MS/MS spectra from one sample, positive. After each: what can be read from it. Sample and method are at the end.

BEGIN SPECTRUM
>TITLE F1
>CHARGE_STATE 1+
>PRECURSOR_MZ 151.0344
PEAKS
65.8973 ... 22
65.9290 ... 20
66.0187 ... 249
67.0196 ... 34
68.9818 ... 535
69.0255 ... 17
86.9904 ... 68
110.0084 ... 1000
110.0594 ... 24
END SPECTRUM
Ion formula probably C3H7N2O5+. This ion alone may not settle the call. RT = 0.4 min.
Annotated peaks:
110.0084 = CH4NO5+ (loss of C2H3N)

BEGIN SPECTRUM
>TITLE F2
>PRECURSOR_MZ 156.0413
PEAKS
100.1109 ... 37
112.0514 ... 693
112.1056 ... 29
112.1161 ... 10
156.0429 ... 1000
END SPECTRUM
Ion formula probably C3H11NO4P+. A better scan would help confirm this. RT = 0.5 min

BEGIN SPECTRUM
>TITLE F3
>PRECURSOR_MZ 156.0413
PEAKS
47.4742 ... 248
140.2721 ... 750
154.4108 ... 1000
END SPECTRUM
Ion formula probably C3H11NO4P+. A better scan would help confirm this. Some main peaks are unassigned, so the spectrum may be mixed. RT = 0.5 min

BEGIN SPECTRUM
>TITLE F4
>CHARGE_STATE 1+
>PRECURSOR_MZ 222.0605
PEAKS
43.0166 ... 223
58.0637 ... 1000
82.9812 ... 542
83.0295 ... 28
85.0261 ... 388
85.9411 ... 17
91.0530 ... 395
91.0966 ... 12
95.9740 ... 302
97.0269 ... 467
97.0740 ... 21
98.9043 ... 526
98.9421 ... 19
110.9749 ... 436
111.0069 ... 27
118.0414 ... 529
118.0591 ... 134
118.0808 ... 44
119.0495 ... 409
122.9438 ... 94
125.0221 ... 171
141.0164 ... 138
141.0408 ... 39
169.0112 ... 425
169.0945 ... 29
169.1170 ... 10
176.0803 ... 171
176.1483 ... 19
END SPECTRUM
Ion formula probably C7H12NO7+. A better scan would help confirm this. Some main peaks are unassigned, so the spectrum may be mixed. RT = 0.5 min

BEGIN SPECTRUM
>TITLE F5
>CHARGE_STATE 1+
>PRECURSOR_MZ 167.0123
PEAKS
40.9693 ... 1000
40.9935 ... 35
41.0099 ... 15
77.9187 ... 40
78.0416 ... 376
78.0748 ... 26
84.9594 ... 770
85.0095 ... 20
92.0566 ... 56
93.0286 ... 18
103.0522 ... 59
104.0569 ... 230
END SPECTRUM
Reads as inorganic or metal-containing ion. A better scan would help confirm this. RT = 0.6 min

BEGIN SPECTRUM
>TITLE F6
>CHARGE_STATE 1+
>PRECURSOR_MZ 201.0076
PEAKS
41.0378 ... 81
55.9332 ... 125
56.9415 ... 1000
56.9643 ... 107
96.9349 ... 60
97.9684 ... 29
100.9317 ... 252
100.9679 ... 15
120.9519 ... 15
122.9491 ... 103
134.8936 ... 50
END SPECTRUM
Reads as inorganic or metal-containing ion. RT = 0.6 min

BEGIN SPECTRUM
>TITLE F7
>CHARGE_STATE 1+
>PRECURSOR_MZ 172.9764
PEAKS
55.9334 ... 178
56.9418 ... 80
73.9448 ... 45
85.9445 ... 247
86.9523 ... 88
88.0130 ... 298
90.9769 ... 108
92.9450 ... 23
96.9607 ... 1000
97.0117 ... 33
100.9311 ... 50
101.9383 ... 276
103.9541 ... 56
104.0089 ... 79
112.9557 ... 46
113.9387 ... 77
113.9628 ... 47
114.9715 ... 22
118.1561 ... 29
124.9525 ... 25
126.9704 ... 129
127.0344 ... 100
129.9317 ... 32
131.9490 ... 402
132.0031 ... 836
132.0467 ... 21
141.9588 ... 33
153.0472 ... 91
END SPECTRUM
Reads as inorganic or metal-containing ion. RT = 0.7 min

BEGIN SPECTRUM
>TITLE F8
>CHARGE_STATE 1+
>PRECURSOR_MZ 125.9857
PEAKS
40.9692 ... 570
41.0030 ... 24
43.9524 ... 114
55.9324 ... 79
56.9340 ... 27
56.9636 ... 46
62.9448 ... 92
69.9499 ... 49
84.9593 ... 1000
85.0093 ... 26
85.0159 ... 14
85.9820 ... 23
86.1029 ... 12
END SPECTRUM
Reads as inorganic or metal-containing ion. RT = 0.7 min

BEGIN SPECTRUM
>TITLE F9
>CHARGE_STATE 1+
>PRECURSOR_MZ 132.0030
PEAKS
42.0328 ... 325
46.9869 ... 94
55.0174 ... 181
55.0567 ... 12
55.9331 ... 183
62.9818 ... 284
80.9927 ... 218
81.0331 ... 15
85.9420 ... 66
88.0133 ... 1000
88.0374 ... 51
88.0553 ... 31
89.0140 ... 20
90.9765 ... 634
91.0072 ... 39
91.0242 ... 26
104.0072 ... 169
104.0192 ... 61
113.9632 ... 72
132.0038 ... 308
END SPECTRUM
Reads as salt cluster ion (C3H4NO2Na2+). A better scan would help confirm this. RT = 0.9 min

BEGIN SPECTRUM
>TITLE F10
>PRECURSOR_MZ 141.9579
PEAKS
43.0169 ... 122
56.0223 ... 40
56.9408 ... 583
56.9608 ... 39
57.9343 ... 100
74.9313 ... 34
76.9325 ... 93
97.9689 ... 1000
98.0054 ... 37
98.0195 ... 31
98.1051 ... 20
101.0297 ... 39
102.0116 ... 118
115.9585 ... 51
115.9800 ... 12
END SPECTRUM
Reads as inorganic or metal-containing ion. RT = 0.9 min

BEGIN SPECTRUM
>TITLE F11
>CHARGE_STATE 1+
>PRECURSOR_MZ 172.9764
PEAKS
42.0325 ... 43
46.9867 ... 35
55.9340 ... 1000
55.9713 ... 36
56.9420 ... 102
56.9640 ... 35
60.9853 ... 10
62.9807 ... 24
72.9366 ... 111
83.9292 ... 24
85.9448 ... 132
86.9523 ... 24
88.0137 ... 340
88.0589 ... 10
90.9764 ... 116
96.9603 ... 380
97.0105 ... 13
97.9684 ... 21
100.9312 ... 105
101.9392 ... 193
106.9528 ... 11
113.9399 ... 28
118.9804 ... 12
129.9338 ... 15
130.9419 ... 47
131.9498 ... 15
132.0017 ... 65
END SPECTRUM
Reads as inorganic or metal-containing ion. RT = 1.2 min

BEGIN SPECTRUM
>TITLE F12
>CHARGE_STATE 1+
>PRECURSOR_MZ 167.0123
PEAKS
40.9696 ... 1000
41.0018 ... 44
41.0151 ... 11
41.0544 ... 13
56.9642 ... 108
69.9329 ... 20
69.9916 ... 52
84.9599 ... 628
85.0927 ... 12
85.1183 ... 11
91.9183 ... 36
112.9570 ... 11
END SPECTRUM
Reads as inorganic or metal-containing ion. RT = 1.2 min

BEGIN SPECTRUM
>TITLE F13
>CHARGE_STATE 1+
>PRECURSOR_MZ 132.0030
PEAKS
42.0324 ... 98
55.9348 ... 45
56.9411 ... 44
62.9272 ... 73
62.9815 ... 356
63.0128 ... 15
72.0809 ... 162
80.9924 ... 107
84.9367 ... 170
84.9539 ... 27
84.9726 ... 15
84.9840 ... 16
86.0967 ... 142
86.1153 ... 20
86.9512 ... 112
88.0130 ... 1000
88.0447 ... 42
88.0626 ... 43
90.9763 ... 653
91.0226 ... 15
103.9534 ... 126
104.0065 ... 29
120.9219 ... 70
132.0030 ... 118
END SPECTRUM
Reads as salt cluster ion (C3H4NO2Na2+). A better scan would help confirm this. RT = 1.3 min

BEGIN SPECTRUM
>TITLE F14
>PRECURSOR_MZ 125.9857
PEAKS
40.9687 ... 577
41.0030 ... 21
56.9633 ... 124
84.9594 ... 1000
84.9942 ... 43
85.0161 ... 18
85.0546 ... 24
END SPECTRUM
Reads as inorganic or metal-containing ion. RT = 1.3 min

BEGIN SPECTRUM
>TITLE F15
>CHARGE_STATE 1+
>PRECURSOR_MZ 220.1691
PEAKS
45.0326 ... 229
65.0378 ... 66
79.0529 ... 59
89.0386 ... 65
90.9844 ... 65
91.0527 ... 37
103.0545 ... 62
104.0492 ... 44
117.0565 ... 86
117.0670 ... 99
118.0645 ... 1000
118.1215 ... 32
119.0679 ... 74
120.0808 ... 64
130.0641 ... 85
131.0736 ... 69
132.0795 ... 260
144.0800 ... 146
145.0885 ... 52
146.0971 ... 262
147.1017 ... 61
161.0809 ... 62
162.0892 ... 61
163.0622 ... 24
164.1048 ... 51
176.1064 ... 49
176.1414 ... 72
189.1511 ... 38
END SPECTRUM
Ion C14H22NO+, likely [M+H]+ of C14H21NO; structure open. RT = 1.4 min.
Annotated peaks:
45.0326 = C2H5O+
65.0378 = C5H5+
79.0529 = C6H7+
89.0386 = C7H5+
103.0545 = C8H7+
104.0492 = C7H6N+
118.0645 = C8H8N+
120.0808 = C8H10N+
132.0795 = C9H10N+ (loss of C5H12O)
146.0971 = C10H12N+ (loss of C4H10O)
176.1064 = C11H14NO+ (loss of C3H8)

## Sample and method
Sample origin: Thapsia garganica
Preparation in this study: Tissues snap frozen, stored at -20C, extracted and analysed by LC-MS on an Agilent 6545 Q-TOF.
Data set: Thapsia Chemical Defense
